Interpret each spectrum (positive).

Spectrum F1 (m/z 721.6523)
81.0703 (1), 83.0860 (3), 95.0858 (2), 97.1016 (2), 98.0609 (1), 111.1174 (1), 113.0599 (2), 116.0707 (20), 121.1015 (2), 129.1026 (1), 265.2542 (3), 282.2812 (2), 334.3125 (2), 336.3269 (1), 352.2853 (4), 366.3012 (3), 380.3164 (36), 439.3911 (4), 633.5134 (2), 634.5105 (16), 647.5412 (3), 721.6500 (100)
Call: Low-mass fragments fit 121.1015 C9H13+, 116.0707 C5H10NO2+, 97.1016 C7H13+, 83.0860 C6H11+. tR 811 s.

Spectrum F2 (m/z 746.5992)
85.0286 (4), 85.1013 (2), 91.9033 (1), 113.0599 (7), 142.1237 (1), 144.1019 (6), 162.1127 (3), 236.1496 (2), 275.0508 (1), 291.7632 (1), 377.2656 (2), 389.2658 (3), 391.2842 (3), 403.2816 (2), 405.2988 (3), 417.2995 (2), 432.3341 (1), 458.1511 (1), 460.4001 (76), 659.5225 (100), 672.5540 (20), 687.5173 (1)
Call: Low-mass fragments fit 144.1019 C7H14NO2+, 113.0599 C6H9O2+. tR 812 s.

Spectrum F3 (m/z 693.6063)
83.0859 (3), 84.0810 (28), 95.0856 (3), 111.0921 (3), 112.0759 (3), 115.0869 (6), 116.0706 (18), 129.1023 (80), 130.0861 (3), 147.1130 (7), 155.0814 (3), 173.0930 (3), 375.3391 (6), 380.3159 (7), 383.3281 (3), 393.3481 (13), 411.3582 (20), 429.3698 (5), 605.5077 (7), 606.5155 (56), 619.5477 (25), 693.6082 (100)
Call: Low-mass fragments fit 147.1130 C6H15N2O2+, 129.1023 C6H13N2O+, 116.0706 C5H10NO2+, 115.0869 C5H11N2O+, 84.0810 C5H10N+. Often a marker: 84.0810 (lysine or pipecolate immonium); isomers are possible. Tentative formulas, best first: C42H82N2O3P+, score 0.10. tR 812 s.

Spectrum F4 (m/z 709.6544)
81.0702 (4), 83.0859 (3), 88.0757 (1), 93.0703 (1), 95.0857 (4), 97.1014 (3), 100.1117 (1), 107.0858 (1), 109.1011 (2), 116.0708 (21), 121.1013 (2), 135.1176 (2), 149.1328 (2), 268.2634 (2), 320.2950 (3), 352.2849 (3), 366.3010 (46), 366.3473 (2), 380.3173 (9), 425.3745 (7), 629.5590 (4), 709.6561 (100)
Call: Low-mass fragments fit 116.0708 C5H10NO2+, 97.1014 C7H13+, 95.0857 C7H11+, 83.0859 C6H11+, 81.0702 C6H9+. tR 812 s.

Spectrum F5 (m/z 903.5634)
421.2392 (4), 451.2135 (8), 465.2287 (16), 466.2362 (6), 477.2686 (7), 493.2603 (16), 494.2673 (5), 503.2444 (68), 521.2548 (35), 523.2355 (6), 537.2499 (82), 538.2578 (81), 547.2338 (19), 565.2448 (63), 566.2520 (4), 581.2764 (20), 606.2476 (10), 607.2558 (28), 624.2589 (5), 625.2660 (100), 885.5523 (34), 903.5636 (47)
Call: Ion C55H75N4O7+, likely [M+H]+ of C55H74N4O7; structure open. Estimated probability 0.74. tR 812 s.
Peaks:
- m/z 523.2355 C31H31N4O4+
- m/z 537.2499 C32H33N4O4+
- m/z 547.2338 C33H31N4O4+
- m/z 565.2448 C33H33N4O5+
- m/z 581.2764 C34H37N4O5+
- m/z 607.2558 C35H35N4O6+
- m/z 625.2660 C35H37N4O7+
- m/z 885.5523 C55H73N4O6+
- m/z 903.5636 precursor
Possible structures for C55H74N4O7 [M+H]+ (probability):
- 37% C=Cc1c(C)c2cc3nc(c4c5nc(cc6[nH]c(cc1[nH]2)c(C)c6CC)C(C)=C5C(=O)OC4(O)C(=O)OC)C(CCC(=O)OCC=C(C)CCCC(C)CCCC(C)CCCC(C)C)C3C
- 63% not listed

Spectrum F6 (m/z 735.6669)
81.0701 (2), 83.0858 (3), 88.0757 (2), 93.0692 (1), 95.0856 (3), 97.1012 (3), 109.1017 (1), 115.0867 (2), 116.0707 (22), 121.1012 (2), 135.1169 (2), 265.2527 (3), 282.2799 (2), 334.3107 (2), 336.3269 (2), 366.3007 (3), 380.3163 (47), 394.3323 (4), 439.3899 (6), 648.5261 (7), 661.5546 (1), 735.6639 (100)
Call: Low-mass fragments fit 116.0707 C5H10NO2+, 97.1012 C7H13+, 95.0856 C7H11+, 83.0858 C6H11+. tR 812 s.

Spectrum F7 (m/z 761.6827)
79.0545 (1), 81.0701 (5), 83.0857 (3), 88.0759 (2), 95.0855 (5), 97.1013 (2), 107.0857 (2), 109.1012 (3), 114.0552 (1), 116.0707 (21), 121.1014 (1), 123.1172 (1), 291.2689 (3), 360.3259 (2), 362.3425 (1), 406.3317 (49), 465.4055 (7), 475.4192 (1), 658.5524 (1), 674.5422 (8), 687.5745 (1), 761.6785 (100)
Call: Low-mass fragments fit 116.0707 C5H10NO2+, 109.1012 C8H13+, 95.0855 C7H11+, 83.0857 C6H11+, 81.0701 C6H9+. tR 813 s.

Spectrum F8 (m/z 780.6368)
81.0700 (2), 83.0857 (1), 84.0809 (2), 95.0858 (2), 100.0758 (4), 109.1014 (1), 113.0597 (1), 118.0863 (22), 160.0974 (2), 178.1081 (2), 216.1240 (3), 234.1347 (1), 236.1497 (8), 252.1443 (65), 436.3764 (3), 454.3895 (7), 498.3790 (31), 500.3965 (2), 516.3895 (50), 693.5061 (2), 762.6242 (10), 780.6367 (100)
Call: Ion formula probably C46H86NO8+. Estimated probability 0.62. tR 813 s.
Peaks:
- m/z 100.0758 C5H10NO+
- m/z 118.0863 C5H12NO2+
- m/z 236.1497 C10H22NO5+
- m/z 252.1443 C10H22NO6+
- m/z 454.3895 C27H52NO4+
- m/z 498.3790 C28H52NO6+
- m/z 516.3895 C28H54NO7+
- m/z 762.6242 C46H84NO7+
- m/z 780.6367 precursor

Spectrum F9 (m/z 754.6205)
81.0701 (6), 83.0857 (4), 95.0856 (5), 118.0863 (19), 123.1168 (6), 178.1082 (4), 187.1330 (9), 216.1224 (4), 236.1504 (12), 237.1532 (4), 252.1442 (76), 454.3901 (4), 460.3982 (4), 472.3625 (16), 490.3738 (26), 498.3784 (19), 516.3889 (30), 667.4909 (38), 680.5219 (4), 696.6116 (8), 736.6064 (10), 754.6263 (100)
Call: Low-mass fragments fit 123.1168 C9H15+, 118.0863 C5H12NO2+, 95.0856 C7H11+, 81.0701 C6H9+. tR 814 s.

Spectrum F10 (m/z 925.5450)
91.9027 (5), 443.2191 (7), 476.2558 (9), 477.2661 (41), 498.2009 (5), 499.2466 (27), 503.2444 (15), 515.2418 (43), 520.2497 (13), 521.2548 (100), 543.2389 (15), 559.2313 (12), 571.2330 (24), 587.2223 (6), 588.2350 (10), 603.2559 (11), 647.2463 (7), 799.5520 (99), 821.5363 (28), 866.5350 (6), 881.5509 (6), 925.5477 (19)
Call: Tentatively C=Cc1c(C)c2cc3nc(c4c5nc(cc6[nH]c(cc1[nH]2)c(C)c6CC)C(C)=C5C(=O)OC4(O)C(=O)OC)C(CCC(=O)OCC=C(C)CCCC(C)CCCC(C)CCCC(C)C)C3C or a related isomer (C55H74N4O7, [M+Na]+). Another ion of the same compound would help confirm this. Estimated probability 0.57. tR 814 s.
Peaks:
- m/z 477.2661 C31H33N4O+
- m/z 498.2009 C27H29N3NaO5+
- m/z 520.2497 C34H34NO4+
- m/z 559.2313 C32H32N4NaO4+
- m/z 647.2463 C35H36N4NaO7+
- m/z 925.5477 precursor

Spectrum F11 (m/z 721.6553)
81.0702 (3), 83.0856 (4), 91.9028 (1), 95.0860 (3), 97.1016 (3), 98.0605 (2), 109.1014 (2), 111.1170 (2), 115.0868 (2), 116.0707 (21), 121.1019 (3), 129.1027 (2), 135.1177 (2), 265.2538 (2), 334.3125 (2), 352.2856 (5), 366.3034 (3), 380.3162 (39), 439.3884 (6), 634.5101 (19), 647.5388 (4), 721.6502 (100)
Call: Low-mass fragments fit 121.1019 C9H13+, 116.0707 C5H10NO2+, 98.0605 C5H8NO+, 97.1016 C7H13+, 95.0860 C7H11+, 83.0856 C6H11+, 81.0702 C6H9+. tR 815 s.

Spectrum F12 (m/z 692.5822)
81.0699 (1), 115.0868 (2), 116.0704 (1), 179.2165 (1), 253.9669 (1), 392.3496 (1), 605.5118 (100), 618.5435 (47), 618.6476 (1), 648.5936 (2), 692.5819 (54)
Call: Ion formula probably C40H79NNaO6+. Another ion of the same compound would help confirm this. Estimated probability 0.85. tR 815 s.
Peaks:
- m/z 605.5118 C36H70NaO5+
- m/z 618.5435 C37H73NNaO4+
- m/z 692.5819 precursor

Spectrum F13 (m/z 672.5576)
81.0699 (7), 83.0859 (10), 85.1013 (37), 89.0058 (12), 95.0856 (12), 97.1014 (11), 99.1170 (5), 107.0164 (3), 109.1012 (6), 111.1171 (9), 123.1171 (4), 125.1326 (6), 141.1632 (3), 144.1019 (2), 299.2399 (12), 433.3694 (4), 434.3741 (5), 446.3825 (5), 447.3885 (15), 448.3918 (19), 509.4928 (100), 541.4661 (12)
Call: Low-mass fragments fit 125.1326 C9H17+, 111.1171 C8H15+, 109.1012 C8H13+, 97.1014 C7H13+, 95.0856 C7H11+, 85.1013 C6H13+, 83.0859 C6H11+, 81.0699 C6H9+. tR 815 s.

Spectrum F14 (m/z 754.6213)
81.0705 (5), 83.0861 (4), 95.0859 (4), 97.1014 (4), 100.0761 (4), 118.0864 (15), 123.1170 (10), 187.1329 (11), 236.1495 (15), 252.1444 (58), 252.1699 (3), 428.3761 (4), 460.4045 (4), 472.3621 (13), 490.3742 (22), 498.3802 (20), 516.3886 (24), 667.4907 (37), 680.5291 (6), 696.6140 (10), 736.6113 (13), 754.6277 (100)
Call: Neutral losses: H2O to 736.6113. Low-mass fragments fit 123.1170 C9H15+, 118.0864 C5H12NO2+, 100.0761 C5H10NO+, 97.1014 C7H13+, 95.0859 C7H11+, 83.0861 C6H11+, 81.0705 C6H9+. tR 817 s.

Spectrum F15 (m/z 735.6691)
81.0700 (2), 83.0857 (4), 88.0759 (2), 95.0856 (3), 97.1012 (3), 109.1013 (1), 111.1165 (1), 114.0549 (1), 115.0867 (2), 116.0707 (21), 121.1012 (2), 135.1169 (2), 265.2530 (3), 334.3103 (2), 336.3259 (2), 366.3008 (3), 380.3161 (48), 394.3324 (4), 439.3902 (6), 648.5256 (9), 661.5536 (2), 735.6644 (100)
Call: Low-mass fragments fit 121.1012 C9H13+, 116.0707 C5H10NO2+, 97.1012 C7H13+, 95.0856 C7H11+, 83.0857 C6H11+. tR 817 s.

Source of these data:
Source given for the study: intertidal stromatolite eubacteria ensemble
Instrument: Q Exactive
Preparation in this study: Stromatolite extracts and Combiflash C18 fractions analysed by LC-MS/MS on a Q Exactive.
This injection: material: stromatolite; flag: 7; setting: intertidal pool
Dataset: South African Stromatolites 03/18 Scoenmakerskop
